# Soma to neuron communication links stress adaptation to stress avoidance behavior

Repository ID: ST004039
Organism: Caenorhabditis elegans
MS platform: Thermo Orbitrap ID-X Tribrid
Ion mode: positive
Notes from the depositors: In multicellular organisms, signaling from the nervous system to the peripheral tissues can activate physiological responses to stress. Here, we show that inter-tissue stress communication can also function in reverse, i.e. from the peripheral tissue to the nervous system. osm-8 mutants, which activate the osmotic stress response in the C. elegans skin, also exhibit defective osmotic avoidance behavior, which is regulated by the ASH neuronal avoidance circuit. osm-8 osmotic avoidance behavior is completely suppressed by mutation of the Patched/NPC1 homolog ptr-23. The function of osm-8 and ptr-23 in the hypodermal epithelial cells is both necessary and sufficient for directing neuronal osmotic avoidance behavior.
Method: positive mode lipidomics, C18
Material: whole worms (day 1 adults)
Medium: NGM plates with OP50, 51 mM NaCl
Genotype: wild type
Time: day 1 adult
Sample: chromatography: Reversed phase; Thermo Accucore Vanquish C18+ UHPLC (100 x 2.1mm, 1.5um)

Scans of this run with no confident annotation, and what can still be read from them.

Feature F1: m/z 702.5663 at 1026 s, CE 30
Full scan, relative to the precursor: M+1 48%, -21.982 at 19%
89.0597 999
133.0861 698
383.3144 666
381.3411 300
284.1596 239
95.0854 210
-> Fragments with one fitting formula: 95.0854 C7H11+, 89.0597 C4H9O2+. Formula: undetermined. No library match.

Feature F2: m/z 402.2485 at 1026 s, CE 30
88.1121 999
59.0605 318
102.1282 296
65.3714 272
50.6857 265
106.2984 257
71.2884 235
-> Ion formula probably C20H36NO7+. Another ion of the same compound would help confirm this. Some main peaks are unassigned, so the spectrum may be mixed. The spectrum may be mixed.

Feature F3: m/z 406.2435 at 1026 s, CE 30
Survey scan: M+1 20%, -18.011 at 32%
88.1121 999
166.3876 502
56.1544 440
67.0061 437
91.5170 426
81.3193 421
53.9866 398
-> Ion formula probably C19H36NO8+. This scan alone may not settle the call. Some main peaks are unassigned, so the spectrum may be mixed.

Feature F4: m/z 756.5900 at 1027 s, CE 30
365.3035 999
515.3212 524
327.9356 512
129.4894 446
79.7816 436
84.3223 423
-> Ion formula probably C43H83NO7P+. Some main peaks are unassigned, so the spectrum may be mixed. The spectrum may be mixed.

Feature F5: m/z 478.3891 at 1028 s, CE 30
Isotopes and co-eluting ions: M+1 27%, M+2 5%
88.1118 999 C5H14N+
59.0603 79
-> Ion formula probably C29H52NO4+.

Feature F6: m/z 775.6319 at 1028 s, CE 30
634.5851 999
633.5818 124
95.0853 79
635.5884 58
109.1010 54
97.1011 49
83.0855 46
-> Ion formula probably C43H88N2O7P+. The spectrum may be mixed.

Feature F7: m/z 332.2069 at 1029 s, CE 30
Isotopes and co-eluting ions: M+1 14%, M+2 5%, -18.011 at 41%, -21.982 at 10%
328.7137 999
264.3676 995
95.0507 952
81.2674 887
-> Ion formula probably C16H30NO6+. This scan alone may not settle the call. Some main peaks are unassigned, so the spectrum may be mixed.

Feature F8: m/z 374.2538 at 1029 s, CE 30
88.1119 999 C5H14N+
118.1230 709 C6H16NO+
74.0963 503 C4H12N+
118.1076 461
278.0912 453
61.0835 413
-> Ion formula probably C19H36NO6+. This scan alone may not settle the call. The spectrum may be mixed.
